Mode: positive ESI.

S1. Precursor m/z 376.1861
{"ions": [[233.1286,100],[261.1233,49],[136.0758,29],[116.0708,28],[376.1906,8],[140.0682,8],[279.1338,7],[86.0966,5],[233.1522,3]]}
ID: Peaks explained: 261.1233 C14H17N2O3+, 233.1286 C13H17N2O2+, 136.0758 C8H10NO+. Likely Pro-Tyr-Pro, O=C(NC(Cc1ccc(O)cc1)C(=O)N1CCCC1C(=O)O)C1CCCN1 or a close isomer (C19H25N3O5, [M+H]+). Estimated probability 0.73. Observed at 1.7 min.
Possible structures for C19H25N3O5 [M+H]+ (probability): 0.73 Pro-Tyr-Pro, O=C(NC(Cc1ccc(O)cc1)C(=O)N1CCCC1C(=O)O)C1CCCN1; 0.27 none of these

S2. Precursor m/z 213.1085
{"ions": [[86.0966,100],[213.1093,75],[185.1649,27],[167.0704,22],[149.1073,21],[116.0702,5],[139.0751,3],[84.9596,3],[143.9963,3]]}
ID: Ion C7H13N6O2+, likely [M+H]+ of C7H12N6O2; structure open. A better scan would help confirm this. Estimated probability 0.75. Observed at 1.7 min.
Possible structures for C7H12N6O2 [M+H]+ (probability): 0.10 COC(=O)CCNc1nc(N)nc(N)n1 (in silico); 0.90 none of these

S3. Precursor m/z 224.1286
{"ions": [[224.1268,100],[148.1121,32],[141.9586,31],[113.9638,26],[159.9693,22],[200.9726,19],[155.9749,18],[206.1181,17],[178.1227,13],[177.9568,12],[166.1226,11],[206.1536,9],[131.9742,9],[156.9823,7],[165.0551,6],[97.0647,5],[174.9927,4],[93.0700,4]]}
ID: Neutral losses: H2O to 206.1181, CH2O2 to 178.1227, C3H9N to 165.0551. Tentative composition C12H18NO3+. Observed at 1.9 min.

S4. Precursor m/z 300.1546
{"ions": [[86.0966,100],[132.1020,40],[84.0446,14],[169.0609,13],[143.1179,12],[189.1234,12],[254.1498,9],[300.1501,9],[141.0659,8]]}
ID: Assigned ions: 132.1020 C6H14NO2+, 86.0966 C5H12N+. Ion C13H22N3O5+, likely [M+H]+ of C13H21N3O5; structure open. Likely class: Carboxylic acids and derivatives. Estimated probability 0.88. Observed at 1.8 min.
Possible structures for C13H21N3O5 [M+H]+ (probability): 0.15 CC(C)CC(NC(=O)CNC(=O)C1CCC(=O)N1)C(=O)O (in silico); 0.85 none of these

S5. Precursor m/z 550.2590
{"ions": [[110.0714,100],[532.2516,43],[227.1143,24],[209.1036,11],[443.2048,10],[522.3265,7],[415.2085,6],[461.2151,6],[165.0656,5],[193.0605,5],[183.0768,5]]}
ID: Fragments: 532.2516 C24H34N7O7+, 461.2151 C21H29N6O6+, 443.2048 C21H27N6O5+, 227.1143 C9H15N4O3+, 209.1036 C9H13N4O2+, 110.0714 C5H8N3+. Tentative composition C24H36N7O8+. Estimated probability 0.67. Observed at 1.8 min.

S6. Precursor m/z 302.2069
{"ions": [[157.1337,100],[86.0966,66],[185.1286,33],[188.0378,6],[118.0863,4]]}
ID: Tentatively Ala-Ile-Val, CCC(C)C(NC(=O)C(C)N)C(=O)NC(C(=O)O)C(C)C or a related isomer (C14H27N3O4, [M+H]+). Estimated probability 0.59. Observed at 1.7 min.
Possible structures for C14H27N3O4 [M+H]+ (probability): 0.59 Ala-Ile-Val, CCC(C)C(NC(=O)C(C)N)C(=O)NC(C(=O)O)C(C)C; 0.06 Ala-Leu-Val, CC(C)CC(NC(=O)C(C)N)C(=O)NC(C(=O)O)C(C)C; 0.35 none of these

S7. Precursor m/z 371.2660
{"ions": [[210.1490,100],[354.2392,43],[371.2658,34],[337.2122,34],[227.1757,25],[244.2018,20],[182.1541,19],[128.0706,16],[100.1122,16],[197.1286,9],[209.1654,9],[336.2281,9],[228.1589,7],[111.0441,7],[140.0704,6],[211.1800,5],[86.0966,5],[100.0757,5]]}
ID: Neutral losses: NH3 to 354.2392. Main product ions: 354.2392 C18H32N3O4+, 210.1490 C12H20NO2+. [M+H]+ of C18H34N4O4, probably N'-[6-[(6-amino-6-oxohexanoyl)amino]hexyl]hexanediamide, NC(=O)CCCCC(=O)NCCCCCCNC(=O)CCCCC(N)=O. Estimated probability 0.76. Observed at 1.9 min.
Possible structures for C18H34N4O4 [M+H]+ (probability): 0.76 N'-[6-[(6-amino-6-oxohexanoyl)amino]hexyl]hexanediamide, NC(=O)CCCCC(=O)NCCCCCCNC(=O)CCCCC(N)=O; 0.24 none of these

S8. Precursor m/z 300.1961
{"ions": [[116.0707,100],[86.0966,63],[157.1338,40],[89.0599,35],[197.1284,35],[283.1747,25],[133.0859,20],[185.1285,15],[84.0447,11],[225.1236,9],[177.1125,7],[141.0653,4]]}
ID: Low-mass fragments fit 116.0707 C5H10NO2+, 89.0599 C4H9O2+, 86.0966 C5H12N+. No confident formula. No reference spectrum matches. Observed at 1.7 min.

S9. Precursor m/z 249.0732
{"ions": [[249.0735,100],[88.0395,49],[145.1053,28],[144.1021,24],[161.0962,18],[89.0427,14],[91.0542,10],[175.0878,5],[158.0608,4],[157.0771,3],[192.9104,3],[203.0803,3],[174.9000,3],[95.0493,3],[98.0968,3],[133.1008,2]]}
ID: The ion is C11H14NaO5+. This ion alone may not settle the call. Observed at 1.7 min.

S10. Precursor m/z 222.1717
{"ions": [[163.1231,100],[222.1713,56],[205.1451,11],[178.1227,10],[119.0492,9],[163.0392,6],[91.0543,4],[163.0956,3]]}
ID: Neutral losses: NH3 to 205.1451. Fragments: 205.1451 C11H17N4+, 163.1231 C10H15N2+. Ion C11H20N5+, likely [M+H]+ of C11H19N5; structure open. Estimated probability 0.76. Observed at 1.6 min.

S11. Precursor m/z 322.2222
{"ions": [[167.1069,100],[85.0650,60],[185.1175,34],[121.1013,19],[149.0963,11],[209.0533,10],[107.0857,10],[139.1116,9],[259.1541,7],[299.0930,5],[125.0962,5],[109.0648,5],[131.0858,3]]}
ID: Assigned ions: 167.1069 C10H15O2+, 149.0963 C10H13O+, 139.1116 C9H15O+, 121.1013 C9H13+, 107.0857 C8H11+, 85.0650 C5H9O+. Ion C15H32NO6+, likely [M+NH4]+ of C15H28O6; structure open. Estimated probability 0.89. Observed at 1.8 min.

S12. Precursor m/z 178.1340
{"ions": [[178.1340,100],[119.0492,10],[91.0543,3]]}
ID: Tentative composition C10H16N3+. Observed at 1.7 min.

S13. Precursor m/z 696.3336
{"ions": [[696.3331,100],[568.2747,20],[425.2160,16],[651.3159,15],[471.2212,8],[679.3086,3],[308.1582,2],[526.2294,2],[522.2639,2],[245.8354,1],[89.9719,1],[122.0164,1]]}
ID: Neutral losses: NH3 to 679.3086. Tentatively CC(N)C(=O)NC(C(=O)N1CCCC1C(=O)NC(Cc1ccc(O)cc1)C(=O)N1CCCC1C(=O)NC(CCC(N)=O)C(=O)O)C(C)C or a related isomer (C32H47N7O9, [M+Na]+). Estimated probability 0.51. Observed at 2.0 min.
Possible structures for C32H47N7O9 [M+Na]+ (probability): 0.43 CC(N)C(=O)NC(C(=O)N1CCCC1C(=O)NC(Cc1ccc(O)cc1)C(=O)N1CCCC1C(=O)NC(CCC(N)=O)C(=O)O)C(C)C; 0.05 CC(=O)NCCCCC(N)C(=O)N1CCCC1C(=O)NC(Cc1ccc(O)cc1)C(=O)N1CCCC1C(=O)NC(CCC(N)=O)C(=O)O (in silico); 0.52 none of these

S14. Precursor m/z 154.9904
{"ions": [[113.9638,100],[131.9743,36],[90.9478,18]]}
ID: Reads as iron adduct ion (FeC4H7N2O+). Estimated probability 0.92. Observed at 1.7 min.

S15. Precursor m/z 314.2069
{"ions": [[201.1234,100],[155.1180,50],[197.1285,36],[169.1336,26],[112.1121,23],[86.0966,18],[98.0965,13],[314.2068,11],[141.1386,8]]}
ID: Fragments: 201.1234 C9H17N2O3+, 197.1285 C10H17N2O2+, 169.1336 C9H17N2O+, 155.1180 C8H15N2O+. Ion C15H28N3O4+, likely [M+H]+ of C15H27N3O4; structure open. Likely class: Carboxylic acids and derivatives. Estimated probability 0.70. Observed at 1.9 min.

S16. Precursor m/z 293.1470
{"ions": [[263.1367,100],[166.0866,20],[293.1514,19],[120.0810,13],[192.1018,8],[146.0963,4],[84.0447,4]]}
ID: Neutral losses: CH2O to 263.1367. Tentative composition C13H22N2NaO4+. This ion alone may not settle the call. Estimated probability 0.70. Observed at 1.9 min.

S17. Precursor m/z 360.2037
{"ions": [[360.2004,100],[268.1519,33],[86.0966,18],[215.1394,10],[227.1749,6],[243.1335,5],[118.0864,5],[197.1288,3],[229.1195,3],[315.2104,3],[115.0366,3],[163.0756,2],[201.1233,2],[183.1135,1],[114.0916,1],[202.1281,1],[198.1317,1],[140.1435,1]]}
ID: Low-mass fragments fit 118.0864 C5H12NO2+, 86.0966 C5H12N+. No confident formula. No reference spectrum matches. Observed at 1.9 min.

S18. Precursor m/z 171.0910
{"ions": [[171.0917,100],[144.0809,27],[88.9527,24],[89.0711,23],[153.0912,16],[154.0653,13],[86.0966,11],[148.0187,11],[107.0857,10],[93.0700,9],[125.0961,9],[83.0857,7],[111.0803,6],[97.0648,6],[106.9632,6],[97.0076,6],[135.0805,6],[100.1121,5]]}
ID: Neutral losses: NH3 to 154.0653, HCN to 144.0809. Tentative composition C11H11N2+. The call may need more than this one scan. Observed at 1.7 min.

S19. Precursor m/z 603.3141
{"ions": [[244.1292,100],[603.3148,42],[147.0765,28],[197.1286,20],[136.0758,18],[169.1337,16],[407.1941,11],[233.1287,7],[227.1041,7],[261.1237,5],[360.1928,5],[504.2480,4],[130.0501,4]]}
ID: Assigned ions: 244.1292 C10H18N3O4+, 197.1286 C10H17N2O2+, 147.0765 C5H11N2O3+, 136.0758 C8H10NO+. Likely CC(C)C(N)C(=O)N1CCCC1C(=O)NC(Cc1ccc(O)cc1)C(=O)N1CCCC1C(=O)NC(CCC(N)=O)C(=O)O or a close isomer (C29H42N6O8, [M+H]+). Likely class: Polypeptides. Estimated probability 0.78. Observed at 1.8 min.
Possible structures for C29H42N6O8 [M+H]+ (probability): 0.78 CC(C)C(N)C(=O)N1CCCC1C(=O)NC(Cc1ccc(O)cc1)C(=O)N1CCCC1C(=O)NC(CCC(N)=O)C(=O)O; 0.22 none of these

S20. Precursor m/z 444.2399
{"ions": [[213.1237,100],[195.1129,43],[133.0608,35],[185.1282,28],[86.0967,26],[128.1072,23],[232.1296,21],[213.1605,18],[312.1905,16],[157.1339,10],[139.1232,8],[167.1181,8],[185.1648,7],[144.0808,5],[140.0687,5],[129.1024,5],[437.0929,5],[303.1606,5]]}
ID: Low-mass fragments fit 157.1339 C8H17N2O+, 128.1072 C7H14NO+, 86.0967 C5H12N+. No confident formula. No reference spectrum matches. Observed at 1.7 min.

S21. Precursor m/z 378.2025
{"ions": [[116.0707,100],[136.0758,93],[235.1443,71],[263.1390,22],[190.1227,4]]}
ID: Assigned ions: 235.1443 C13H19N2O2+, 136.0758 C8H10NO+, 116.0707 C5H10NO2+. Tentatively Tyr-Val-Pro, CC(C)C(NC(=O)C(N)Cc1ccc(O)cc1)C(=O)N1CCCC1C(=O)O or a related isomer (C19H27N3O5, [M+H]+). Likely class: Carboxylic acids and derivatives. Estimated probability 0.52. Observed at 1.6 min.
Possible structures for C19H27N3O5 [M+H]+ (probability): 0.27 Val-Tyr-Pro, CC(C)C(N)C(=O)NC(Cc1ccc(O)cc1)C(=O)N1CCCC1C(=O)O; 0.20 Tyr-Val-Pro, CC(C)C(NC(=O)C(N)Cc1ccc(O)cc1)C(=O)N1CCCC1C(=O)O; 0.53 none of these

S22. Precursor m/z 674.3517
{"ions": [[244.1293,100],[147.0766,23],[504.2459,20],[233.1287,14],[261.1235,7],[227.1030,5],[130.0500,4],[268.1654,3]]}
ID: Peaks explained: 504.2459 C24H34N5O7+, 261.1235 C14H17N2O3+, 244.1293 C10H18N3O4+, 233.1287 C13H17N2O2+, 227.1030 C10H15N2O4+, 147.0766 C5H11N2O3+. Tentatively CC(N)C(=O)NC(C(=O)N1CCCC1C(=O)NC(Cc1ccc(O)cc1)C(=O)N1CCCC1C(=O)NC(CCC(N)=O)C(=O)O)C(C)C or a related isomer (C32H47N7O9, [M+H]+). Estimated probability 0.52. Observed at 1.9 min.
Possible structures for C32H47N7O9 [M+H]+ (probability): 0.52 CC(N)C(=O)NC(C(=O)N1CCCC1C(=O)NC(Cc1ccc(O)cc1)C(=O)N1CCCC1C(=O)NC(CCC(N)=O)C(=O)O)C(C)C; 0.48 none of these

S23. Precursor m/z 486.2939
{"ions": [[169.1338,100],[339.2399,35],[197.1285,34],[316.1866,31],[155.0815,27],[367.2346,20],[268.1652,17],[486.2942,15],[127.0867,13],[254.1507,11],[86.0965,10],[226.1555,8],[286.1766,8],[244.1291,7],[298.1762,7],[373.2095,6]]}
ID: Low-mass fragments fit 169.1338 C9H17N2O+, 155.0815 C7H11N2O2+, 127.0867 C6H11N2O+. No confident formula. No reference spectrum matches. Observed at 1.9 min.

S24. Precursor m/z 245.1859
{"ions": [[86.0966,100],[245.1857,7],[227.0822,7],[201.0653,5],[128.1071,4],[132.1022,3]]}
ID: Tentatively Leucylleucine, CC(C)CC(N)C(=O)NC(CC(C)C)C(=O)O or a related isomer (C12H24N2O3, [M+H]+). Likely class: Carboxylic acids and derivatives. Estimated probability 0.50. Observed at 1.9 min.
Possible structures for C12H24N2O3 [M+H]+ (probability): 0.50 Leucylleucine, CC(C)CC(N)C(=O)NC(CC(C)C)C(=O)O; 0.04 H-Leu-Ile-OH, CCC(C)C(NC(=O)C(N)CC(C)C)C(=O)O; 0.03 H-Ile-Leu-OH, CCC(C)C(N)C(=O)NC(CC(C)C)C(=O)O; 0.43 none of these

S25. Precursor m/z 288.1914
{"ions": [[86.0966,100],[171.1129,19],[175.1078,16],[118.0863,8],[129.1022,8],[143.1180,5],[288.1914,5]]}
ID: Main product ions: 175.1078 C7H15N2O3+, 171.1129 C8H15N2O2+, 143.1180 C7H15N2O+, 129.1022 C6H13N2O+, 118.0863 C5H12NO2+, 86.0966 C5H12N+. Tentatively Ile-Gly-Val, CCC(C)C(N)C(=O)NCC(=O)NC(C(=O)O)C(C)C or a related isomer (C13H25N3O4, [M+H]+). Likely class: Polypeptides. Estimated probability 0.57. Observed at 1.8 min.
Possible structures for C13H25N3O4 [M+H]+ (probability): 0.57 Ile-Gly-Val, CCC(C)C(N)C(=O)NCC(=O)NC(C(=O)O)C(C)C; 0.06 Leu-Gly-Val, CC(C)CC(N)C(=O)NCC(=O)NC(C(=O)O)C(C)C; 0.37 none of these

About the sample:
Organism: Amycolatopsis
Acquired on: Q-Exactive
Study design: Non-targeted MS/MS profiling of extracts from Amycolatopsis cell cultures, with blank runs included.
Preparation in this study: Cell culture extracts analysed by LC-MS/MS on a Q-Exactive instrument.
Sample metadata: material: cell culture extract; method: Q-Exactive LC-MS/MS
Project: Amycolatopsis Extracts
